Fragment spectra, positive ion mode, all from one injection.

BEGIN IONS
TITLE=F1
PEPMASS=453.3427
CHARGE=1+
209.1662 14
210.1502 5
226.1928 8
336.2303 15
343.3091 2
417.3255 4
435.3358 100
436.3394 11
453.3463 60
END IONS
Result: Tentatively O=C1CCCCC(=O)NCCCCCCNC(=O)CCCCC(=O)NCCCCCCN1 (C24H44N4O4, [M+H]+). Class: Lactams. Elutes at 38.5 min.
Possible structures for C24H44N4O4 [M+H]+ (probability): 0.65 O=C1CCCCC(=O)NCCCCCCNC(=O)CCCCC(=O)NCCCCCCN1; 0.08 O=C1CCCCCNC(=O)CCCCCNC(=O)CCCCCNC(=O)CCCCCN1; 0.27 other
Fragment ions: m/z 453.3463 precursor; m/z 435.3358 C24H43N4O3+ loss of H2O; m/z 210.1502 C12H20NO2+; m/z 209.1662 C12H21N2O+

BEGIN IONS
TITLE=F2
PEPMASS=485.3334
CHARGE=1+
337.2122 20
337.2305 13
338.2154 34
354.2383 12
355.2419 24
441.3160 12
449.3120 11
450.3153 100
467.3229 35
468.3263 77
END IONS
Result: Tentative composition C24H45N4O6+. This ion alone may not settle the call. Elutes at 40.7 min.

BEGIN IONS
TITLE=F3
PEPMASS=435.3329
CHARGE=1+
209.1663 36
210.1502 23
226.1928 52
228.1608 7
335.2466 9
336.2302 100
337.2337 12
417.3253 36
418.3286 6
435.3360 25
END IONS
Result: Formula candidates: C24H43N4O3+, score 0.79. Top candidate: [M+H]+ of C24H42N4O3. Assuming C24H43N4O3+: assigned ions: 417.3253 C24H41N4O2+, 335.2466 C23H31N2+, 228.1608 C12H22NO3+, 210.1502 C12H20NO2+, 209.1663 C12H21N2O+. Elutes at 40.7 min.

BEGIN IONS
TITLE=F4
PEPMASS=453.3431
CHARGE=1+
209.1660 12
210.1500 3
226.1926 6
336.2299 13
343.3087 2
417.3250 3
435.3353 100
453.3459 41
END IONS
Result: Tentatively O=C1CCCCC(=O)NCCCCCCNC(=O)CCCCC(=O)NCCCCCCN1 (C24H44N4O4, [M+H]+). Class: Lactams. Elutes at 42.8 min.
Possible structures for C24H44N4O4 [M+H]+ (probability): 0.64 O=C1CCCCC(=O)NCCCCCCNC(=O)CCCCC(=O)NCCCCCCN1; 0.08 O=C1CCCCCNC(=O)CCCCCNC(=O)CCCCCNC(=O)CCCCCN1; 0.28 other
Fragment ions: m/z 453.3459 precursor; m/z 435.3353 C24H43N4O3+ loss of H2O; m/z 209.1660 C12H21N2O+

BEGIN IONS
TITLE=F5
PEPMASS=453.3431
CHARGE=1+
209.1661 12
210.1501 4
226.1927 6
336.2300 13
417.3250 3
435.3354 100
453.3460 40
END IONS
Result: Tentatively O=C1CCCCC(=O)NCCCCCCNC(=O)CCCCC(=O)NCCCCCCN1 (C24H44N4O4, [M+H]+). Class: Lactams. Elutes at 42.2 min.
Possible structures for C24H44N4O4 [M+H]+ (probability): 0.64 O=C1CCCCC(=O)NCCCCCCNC(=O)CCCCC(=O)NCCCCCCN1; 0.08 O=C1CCCCCNC(=O)CCCCCNC(=O)CCCCCNC(=O)CCCCCN1; 0.28 other
Fragment ions: m/z 453.3460 precursor; m/z 435.3354 C24H43N4O3+ loss of H2O; m/z 209.1661 C12H21N2O+

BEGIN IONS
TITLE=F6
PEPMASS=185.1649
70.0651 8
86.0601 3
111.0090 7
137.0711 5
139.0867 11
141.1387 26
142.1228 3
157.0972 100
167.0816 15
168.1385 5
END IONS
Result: Tentative composition C10H21N2O+. This spectrum alone may not be enough to confirm it. Much of the strong signal is not assigned to this ion. Elutes at 10.2 min.

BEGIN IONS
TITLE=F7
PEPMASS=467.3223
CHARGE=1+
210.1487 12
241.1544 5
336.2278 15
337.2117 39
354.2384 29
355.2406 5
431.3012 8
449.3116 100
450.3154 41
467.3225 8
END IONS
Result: Likely formula C24H42N4O5 ([M+H]+, ion C24H43N4O5+). Class: Lactams. Elutes at 40.9 min.
Fragment ions: m/z 467.3225 precursor; m/z 449.3116 C24H41N4O4+ loss of H2O; m/z 431.3012 C24H39N4O3+ loss of 2 H2O; m/z 354.2384 C18H32N3O4+; m/z 337.2117 C18H29N2O4+; m/z 336.2278 C18H30N3O3+; m/z 241.1544 C12H21N2O3+; m/z 210.1487 C12H20NO2+

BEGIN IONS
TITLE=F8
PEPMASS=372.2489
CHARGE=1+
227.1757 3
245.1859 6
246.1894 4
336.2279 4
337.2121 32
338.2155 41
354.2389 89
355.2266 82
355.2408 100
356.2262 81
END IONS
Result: The ion is C18H34N3O5+. This scan alone may not settle the call. Much of the strong signal is not assigned to this ion. Elutes at 14.1 min.

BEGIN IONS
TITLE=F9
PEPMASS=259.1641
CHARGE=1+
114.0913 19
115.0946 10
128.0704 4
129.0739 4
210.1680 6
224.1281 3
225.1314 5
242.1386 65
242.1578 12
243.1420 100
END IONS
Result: The ion is C12H23N2O4+. This scan alone may not settle the call. Much of the strong signal is not assigned to this ion. Elutes at 7.2 min.

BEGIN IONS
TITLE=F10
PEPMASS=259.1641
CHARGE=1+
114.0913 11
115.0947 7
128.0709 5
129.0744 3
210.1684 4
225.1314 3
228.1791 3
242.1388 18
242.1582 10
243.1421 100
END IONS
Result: The ion is C12H23N2O4+. This scan alone may not settle the call. Much of the strong signal is not assigned to this ion. Elutes at 8.4 min.

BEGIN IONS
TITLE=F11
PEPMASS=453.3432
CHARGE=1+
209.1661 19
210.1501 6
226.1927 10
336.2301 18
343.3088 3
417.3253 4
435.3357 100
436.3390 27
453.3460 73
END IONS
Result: Tentatively O=C1CCCCC(=O)NCCCCCCNC(=O)CCCCC(=O)NCCCCCCN1 or a related isomer (C24H44N4O4, [M+H]+). Class: Lactams. Elutes at 40.8 min.
Possible structures for C24H44N4O4 [M+H]+ (probability): 0.38 O=C1CCCCC(=O)NCCCCCCNC(=O)CCCCC(=O)NCCCCCCN1; 0.08 O=C1CCCCCNC(=O)CCCCCNC(=O)CCCCCNC(=O)CCCCCN1; 0.54 other
Fragment ions: m/z 453.3460 precursor; m/z 435.3357 C24H43N4O3+ loss of H2O; m/z 417.3253 C24H41N4O2+ loss of 2 H2O; m/z 210.1501 C12H20NO2+; m/z 209.1661 C12H21N2O+

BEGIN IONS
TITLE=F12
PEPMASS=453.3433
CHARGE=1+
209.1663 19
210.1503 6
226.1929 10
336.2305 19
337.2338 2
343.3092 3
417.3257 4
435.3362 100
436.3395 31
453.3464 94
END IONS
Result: The ion is C24H45N4O4+. Elutes at 41.4 min.

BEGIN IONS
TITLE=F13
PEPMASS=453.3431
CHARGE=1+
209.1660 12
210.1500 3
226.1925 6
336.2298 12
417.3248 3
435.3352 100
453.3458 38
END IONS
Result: Tentatively O=C1CCCCC(=O)NCCCCCCNC(=O)CCCCC(=O)NCCCCCCN1 (C24H44N4O4, [M+H]+). Class: Lactams. Elutes at 39.0 min.
Possible structures for C24H44N4O4 [M+H]+ (probability): 0.64 O=C1CCCCC(=O)NCCCCCCNC(=O)CCCCC(=O)NCCCCCCN1; 0.08 O=C1CCCCCNC(=O)CCCCCNC(=O)CCCCCNC(=O)CCCCCN1; 0.28 other
Fragment ions: m/z 453.3458 precursor; m/z 435.3352 C24H43N4O3+ loss of H2O; m/z 209.1660 C12H21N2O+

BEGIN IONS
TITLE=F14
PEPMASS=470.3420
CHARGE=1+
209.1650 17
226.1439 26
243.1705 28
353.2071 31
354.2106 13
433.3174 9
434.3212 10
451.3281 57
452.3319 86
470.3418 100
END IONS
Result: Likely formula C24H44N4O5 ([M+H]+, ion C24H45N4O5+). The selected precursor is its M+1 isotope peak. Elutes at 40.7 min.

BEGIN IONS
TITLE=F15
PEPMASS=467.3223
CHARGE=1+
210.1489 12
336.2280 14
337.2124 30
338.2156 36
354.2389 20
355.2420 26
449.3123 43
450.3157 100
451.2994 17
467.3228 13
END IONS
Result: The ion is C24H43N4O5+. This scan alone may not settle the call. Elutes at 41.6 min.

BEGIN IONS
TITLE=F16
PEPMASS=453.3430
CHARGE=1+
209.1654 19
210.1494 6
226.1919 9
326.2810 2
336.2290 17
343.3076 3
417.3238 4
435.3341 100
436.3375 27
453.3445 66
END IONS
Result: Tentatively O=C1CCCCC(=O)NCCCCCCNC(=O)CCCCC(=O)NCCCCCCN1 (C24H44N4O4, [M+H]+). Class: Lactams. Elutes at 38.1 min.
Possible structures for C24H44N4O4 [M+H]+ (probability): 0.65 O=C1CCCCC(=O)NCCCCCCNC(=O)CCCCC(=O)NCCCCCCN1; 0.08 O=C1CCCCCNC(=O)CCCCCNC(=O)CCCCCNC(=O)CCCCCN1; 0.27 other
Fragment ions: m/z 453.3445 precursor; m/z 435.3341 C24H43N4O3+ loss of H2O; m/z 417.3238 C24H41N4O2+ loss of 2 H2O; m/z 336.2290 C18H30N3O3+; m/z 226.1919 C12H24N3O+; m/z 210.1494 C12H20NO2+; m/z 209.1654 C12H21N2O+

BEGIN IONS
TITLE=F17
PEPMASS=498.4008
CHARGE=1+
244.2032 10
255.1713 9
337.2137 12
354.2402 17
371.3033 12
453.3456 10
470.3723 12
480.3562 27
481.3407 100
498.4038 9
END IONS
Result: Precursor loses C2H4 to 470.3723, C2H7N to 453.3456. Elutes at 38.7 min.

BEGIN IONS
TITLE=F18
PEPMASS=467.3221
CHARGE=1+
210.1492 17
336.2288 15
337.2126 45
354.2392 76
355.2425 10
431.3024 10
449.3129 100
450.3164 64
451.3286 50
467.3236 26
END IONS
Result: Likely formula C24H42N4O5 ([M+H]+, ion C24H43N4O5+). Class: Lactams. Elutes at 40.3 min.
Fragment ions: m/z 467.3236 precursor; m/z 449.3129 C24H41N4O4+ loss of H2O; m/z 431.3024 C24H39N4O3+ loss of 2 H2O; m/z 354.2392 C18H32N3O4+; m/z 337.2126 C18H29N2O4+; m/z 336.2288 C18H30N3O3+; m/z 210.1492 C12H20NO2+

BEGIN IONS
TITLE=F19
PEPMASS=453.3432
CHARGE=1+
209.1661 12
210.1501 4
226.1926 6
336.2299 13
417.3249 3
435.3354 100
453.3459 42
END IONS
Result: Tentatively O=C1CCCCC(=O)NCCCCCCNC(=O)CCCCC(=O)NCCCCCCN1 (C24H44N4O4, [M+H]+). Class: Lactams. Elutes at 39.5 min.
Possible structures for C24H44N4O4 [M+H]+ (probability): 0.64 O=C1CCCCC(=O)NCCCCCCNC(=O)CCCCC(=O)NCCCCCCN1; 0.08 O=C1CCCCCNC(=O)CCCCCNC(=O)CCCCCNC(=O)CCCCCN1; 0.28 other
Fragment ions: m/z 453.3459 precursor; m/z 435.3354 C24H43N4O3+ loss of H2O; m/z 209.1661 C12H21N2O+

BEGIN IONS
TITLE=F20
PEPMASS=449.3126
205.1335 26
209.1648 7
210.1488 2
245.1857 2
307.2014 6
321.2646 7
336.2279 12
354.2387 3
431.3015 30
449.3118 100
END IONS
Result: Tentative composition C24H41N4O4+. Elutes at 40.5 min.
Fragment ions: m/z 449.3118 precursor; m/z 431.3015 C24H39N4O3+ loss of H2O; m/z 354.2387 C18H32N3O4+ loss of C6H9N; m/z 336.2279 C18H30N3O3+; m/z 321.2646 C18H33N4O+; m/z 307.2014 C17H27N2O3+; m/z 245.1857 C12H25N2O3+; m/z 210.1488 C12H20NO2+; m/z 209.1648 C12H21N2O+; m/z 205.1335 C12H17N2O+

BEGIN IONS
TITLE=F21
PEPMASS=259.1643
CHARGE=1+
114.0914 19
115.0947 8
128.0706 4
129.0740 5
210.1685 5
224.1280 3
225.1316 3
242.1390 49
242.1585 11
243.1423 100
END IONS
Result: The ion is C12H23N2O4+. This scan alone may not settle the call. Much of the strong signal is not assigned to this ion. Elutes at 7.8 min.

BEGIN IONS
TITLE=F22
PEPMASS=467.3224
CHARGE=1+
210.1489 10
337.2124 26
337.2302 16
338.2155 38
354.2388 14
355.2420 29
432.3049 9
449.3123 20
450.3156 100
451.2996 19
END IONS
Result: The ion is C24H43N4O5+. This scan alone may not settle the call. Elutes at 42.1 min.

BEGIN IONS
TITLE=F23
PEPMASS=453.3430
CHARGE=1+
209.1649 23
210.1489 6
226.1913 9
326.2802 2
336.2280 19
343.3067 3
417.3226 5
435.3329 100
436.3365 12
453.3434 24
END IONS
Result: Tentatively O=C1CCCCC(=O)NCCCCCCNC(=O)CCCCC(=O)NCCCCCCN1 (C24H44N4O4, [M+H]+). Class: Lactams. Elutes at 37.0 min.
Possible structures for C24H44N4O4 [M+H]+ (probability): 0.65 O=C1CCCCC(=O)NCCCCCCNC(=O)CCCCC(=O)NCCCCCCN1; 0.08 O=C1CCCCCNC(=O)CCCCCNC(=O)CCCCCNC(=O)CCCCCN1; 0.27 other
Fragment ions: m/z 453.3434 precursor; m/z 435.3329 C24H43N4O3+ loss of H2O; m/z 417.3226 C24H41N4O2+ loss of 2 H2O; m/z 336.2280 C18H30N3O3+; m/z 226.1913 C12H24N3O+; m/z 210.1489 C12H20NO2+; m/z 209.1649 C12H21N2O+

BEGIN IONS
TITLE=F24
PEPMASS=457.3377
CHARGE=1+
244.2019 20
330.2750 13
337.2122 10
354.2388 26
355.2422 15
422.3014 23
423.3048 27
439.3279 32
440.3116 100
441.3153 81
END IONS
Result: Likely formula C23H44N4O5 ([M+H]+, ion C23H45N4O5+). Elutes at 14.4 min.
Fragment ions: m/z 440.3116 C23H42N3O5+ loss of NH3; m/z 439.3279 C23H43N4O4+ loss of H2O; m/z 422.3014 C23H40N3O4+ loss of H2O + NH3; m/z 354.2388 C18H32N3O4+; m/z 330.2750 C17H36N3O3+; m/z 244.2019 C12H26N3O2+

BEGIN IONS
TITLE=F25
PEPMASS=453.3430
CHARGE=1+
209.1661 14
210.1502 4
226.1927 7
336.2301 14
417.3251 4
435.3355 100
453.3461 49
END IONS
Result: Tentatively O=C1CCCCC(=O)NCCCCCCNC(=O)CCCCC(=O)NCCCCCCN1 (C24H44N4O4, [M+H]+). Class: Lactams. Elutes at 37.4 min.
Possible structures for C24H44N4O4 [M+H]+ (probability): 0.65 O=C1CCCCC(=O)NCCCCCCNC(=O)CCCCC(=O)NCCCCCCN1; 0.08 O=C1CCCCCNC(=O)CCCCCNC(=O)CCCCCNC(=O)CCCCCN1; 0.27 other
Fragment ions: m/z 453.3461 precursor; m/z 435.3355 C24H43N4O3+ loss of H2O; m/z 209.1661 C12H21N2O+

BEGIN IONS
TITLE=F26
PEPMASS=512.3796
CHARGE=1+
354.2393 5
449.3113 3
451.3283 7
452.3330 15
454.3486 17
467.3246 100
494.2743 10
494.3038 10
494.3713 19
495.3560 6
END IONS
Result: Precursor loses H2O to 494.3713, C2H7N to 467.3246. Elutes at 40.8 min.

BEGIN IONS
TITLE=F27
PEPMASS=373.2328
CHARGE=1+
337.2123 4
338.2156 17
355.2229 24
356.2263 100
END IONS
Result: Tentative composition C18H33N2O6+. Much of the strong signal is not assigned to this ion. Elutes at 38.6 min.

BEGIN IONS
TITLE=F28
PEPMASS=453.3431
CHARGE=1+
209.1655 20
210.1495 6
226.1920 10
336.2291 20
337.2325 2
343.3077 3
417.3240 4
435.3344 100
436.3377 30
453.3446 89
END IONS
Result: Tentatively O=C1CCCCC(=O)NCCCCCCNC(=O)CCCCC(=O)NCCCCCCN1 (C24H44N4O4, [M+H]+). Class: Lactams. Elutes at 39.8 min.
Possible structures for C24H44N4O4 [M+H]+ (probability): 0.65 O=C1CCCCC(=O)NCCCCCCNC(=O)CCCCC(=O)NCCCCCCN1; 0.08 O=C1CCCCCNC(=O)CCCCCNC(=O)CCCCCNC(=O)CCCCCN1; 0.27 other
Fragment ions: m/z 453.3446 precursor; m/z 435.3344 C24H43N4O3+ loss of H2O; m/z 417.3240 C24H41N4O2+ loss of 2 H2O; m/z 336.2291 C18H30N3O3+; m/z 226.1920 C12H24N3O+; m/z 210.1495 C12H20NO2+; m/z 209.1655 C12H21N2O+

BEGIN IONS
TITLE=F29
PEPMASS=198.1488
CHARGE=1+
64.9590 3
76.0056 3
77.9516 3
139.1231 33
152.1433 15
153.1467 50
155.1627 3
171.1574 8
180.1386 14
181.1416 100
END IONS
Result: Likely formula C11H19NO2 ([M+H]+, ion C11H20NO2+). Much of the strong signal is not assigned to this ion. Elutes at 40.2 min.

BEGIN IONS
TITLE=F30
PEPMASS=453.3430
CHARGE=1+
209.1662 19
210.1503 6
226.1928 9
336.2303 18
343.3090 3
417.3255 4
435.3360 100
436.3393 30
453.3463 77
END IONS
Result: Tentatively O=C1CCCCC(=O)NCCCCCCNC(=O)CCCCC(=O)NCCCCCCN1 or a related isomer (C24H44N4O4, [M+H]+). Class: Lactams. Elutes at 40.3 min.
Possible structures for C24H44N4O4 [M+H]+ (probability): 0.38 O=C1CCCCC(=O)NCCCCCCNC(=O)CCCCC(=O)NCCCCCCN1; 0.08 O=C1CCCCCNC(=O)CCCCCNC(=O)CCCCCNC(=O)CCCCCN1; 0.54 other
Fragment ions: m/z 453.3463 precursor; m/z 435.3360 C24H43N4O3+ loss of H2O; m/z 210.1503 C12H20NO2+; m/z 209.1662 C12H21N2O+

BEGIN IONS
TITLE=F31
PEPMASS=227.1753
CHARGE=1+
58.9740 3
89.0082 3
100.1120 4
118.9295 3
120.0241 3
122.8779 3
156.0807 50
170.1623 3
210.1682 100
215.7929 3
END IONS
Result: The ion is C12H23N2O2+. This scan alone may not settle the call. Much of the strong signal is not assigned to this ion. Elutes at 15.0 min.

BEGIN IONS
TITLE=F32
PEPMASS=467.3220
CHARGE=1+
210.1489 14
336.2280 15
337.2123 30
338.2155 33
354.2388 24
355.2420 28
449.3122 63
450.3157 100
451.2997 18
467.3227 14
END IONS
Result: The ion is C24H43N4O5+. This scan alone may not settle the call. Elutes at 42.7 min.

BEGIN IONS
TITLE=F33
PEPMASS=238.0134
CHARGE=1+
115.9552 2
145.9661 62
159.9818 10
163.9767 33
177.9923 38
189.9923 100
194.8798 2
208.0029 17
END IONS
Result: Precursor loses CH2O to 208.0029, C2H4O2 to 177.9923. Elutes at 10.5 min.

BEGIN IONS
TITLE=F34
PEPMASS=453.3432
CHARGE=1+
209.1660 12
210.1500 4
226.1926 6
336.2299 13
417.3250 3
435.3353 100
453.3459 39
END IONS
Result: Tentatively O=C1CCCCC(=O)NCCCCCCNC(=O)CCCCC(=O)NCCCCCCN1 (C24H44N4O4, [M+H]+). Class: Lactams. Elutes at 41.7 min.
Possible structures for C24H44N4O4 [M+H]+ (probability): 0.64 O=C1CCCCC(=O)NCCCCCCNC(=O)CCCCC(=O)NCCCCCCN1; 0.08 O=C1CCCCCNC(=O)CCCCCNC(=O)CCCCCNC(=O)CCCCCN1; 0.28 other
Fragment ions: m/z 453.3459 precursor; m/z 435.3353 C24H43N4O3+ loss of H2O; m/z 209.1660 C12H21N2O+

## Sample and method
Source given for the study: environmental samples
Acquired on: LTQ Orbitrap Velos Pro
Treatment: DBNPA biocide
Time: day 0
Health: hydraulic fracturing unimpacted
Setting: West Elk stream
Material: stream water
Microcosm type: abiotic
Study: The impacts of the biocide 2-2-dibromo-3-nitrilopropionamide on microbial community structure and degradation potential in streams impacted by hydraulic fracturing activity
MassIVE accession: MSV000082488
